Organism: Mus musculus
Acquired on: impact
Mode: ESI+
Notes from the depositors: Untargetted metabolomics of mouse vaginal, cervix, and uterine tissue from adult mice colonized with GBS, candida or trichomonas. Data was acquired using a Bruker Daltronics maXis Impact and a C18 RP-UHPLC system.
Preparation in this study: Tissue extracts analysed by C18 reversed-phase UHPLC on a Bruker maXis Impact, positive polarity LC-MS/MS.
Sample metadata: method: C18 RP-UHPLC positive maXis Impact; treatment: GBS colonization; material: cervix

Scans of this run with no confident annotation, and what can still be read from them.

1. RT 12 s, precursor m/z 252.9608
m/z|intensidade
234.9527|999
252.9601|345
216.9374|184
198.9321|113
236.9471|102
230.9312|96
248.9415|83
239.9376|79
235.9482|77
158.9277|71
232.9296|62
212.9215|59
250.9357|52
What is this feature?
Reads as inorganic or metal-containing ion.

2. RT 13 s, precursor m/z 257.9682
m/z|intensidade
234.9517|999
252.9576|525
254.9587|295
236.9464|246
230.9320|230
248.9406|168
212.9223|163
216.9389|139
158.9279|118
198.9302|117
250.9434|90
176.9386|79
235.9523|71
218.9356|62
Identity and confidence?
Reads as inorganic or metal-containing ion.

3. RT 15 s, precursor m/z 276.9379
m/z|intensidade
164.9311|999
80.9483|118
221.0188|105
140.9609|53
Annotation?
Reads as inorganic or metal-containing ion.

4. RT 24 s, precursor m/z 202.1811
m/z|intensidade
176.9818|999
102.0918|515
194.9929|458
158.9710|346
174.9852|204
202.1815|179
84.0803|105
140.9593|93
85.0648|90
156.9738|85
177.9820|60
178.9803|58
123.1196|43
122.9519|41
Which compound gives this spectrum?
Tentative composition C11H24NO2+. Some main peaks are unassigned, so the spectrum may be mixed.

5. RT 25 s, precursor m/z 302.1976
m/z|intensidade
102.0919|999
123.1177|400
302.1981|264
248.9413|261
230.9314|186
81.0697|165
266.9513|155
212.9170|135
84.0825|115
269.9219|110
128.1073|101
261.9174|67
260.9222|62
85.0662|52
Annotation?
[M+H]+ of C15H27NO5; best candidate, uncertain: CC1(C)CC(OC(=O)CCC(=O)O)CC(C)(C)N1CCO.
Peak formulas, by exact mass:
81.0697 C6H9+
85.0662 C5H9O+
102.0919 C5H12NO+
123.1177 C9H15+
128.1073 C7H14NO+
302.1981 C15H28NO5+ (precursor)
Candidates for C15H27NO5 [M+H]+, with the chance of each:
CC1(C)CC(OC(=O)CCC(=O)O)CC(C)(C)N1CCO: 63%
CCON1C(C)(C)CC(OC(=O)CCC(=O)O)CC1(C)C: 5%
none of these: 32%

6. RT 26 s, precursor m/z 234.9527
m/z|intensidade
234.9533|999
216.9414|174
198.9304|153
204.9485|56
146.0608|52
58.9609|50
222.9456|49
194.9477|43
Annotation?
Reads as inorganic or metal-containing ion.

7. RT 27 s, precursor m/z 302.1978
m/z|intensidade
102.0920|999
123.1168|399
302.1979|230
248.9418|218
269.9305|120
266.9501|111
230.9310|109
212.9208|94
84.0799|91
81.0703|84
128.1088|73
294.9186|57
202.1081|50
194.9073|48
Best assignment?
Ion C15H28NO5+, likely [M+H]+ of C15H27NO5; structure open. A better scan would help confirm this.
Peak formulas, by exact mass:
81.0703 C6H9+
102.0920 C5H12NO+
123.1168 C9H15+
202.1081 C9H16NO4+
302.1979 C15H28NO5+ (precursor)
Candidates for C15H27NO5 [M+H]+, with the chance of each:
CC1(C)CC(O)CC(C)(C)N1CCOC(=O)CCC(=O)O: 30%
CC1(C)CC(OC(=O)CCC(=O)O)CC(C)(C)N1CCO: 24%
none of these: 46%

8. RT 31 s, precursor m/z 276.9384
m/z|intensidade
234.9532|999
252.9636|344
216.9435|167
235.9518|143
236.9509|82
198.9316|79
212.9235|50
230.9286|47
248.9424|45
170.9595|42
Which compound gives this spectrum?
Reads as inorganic or metal-containing ion.
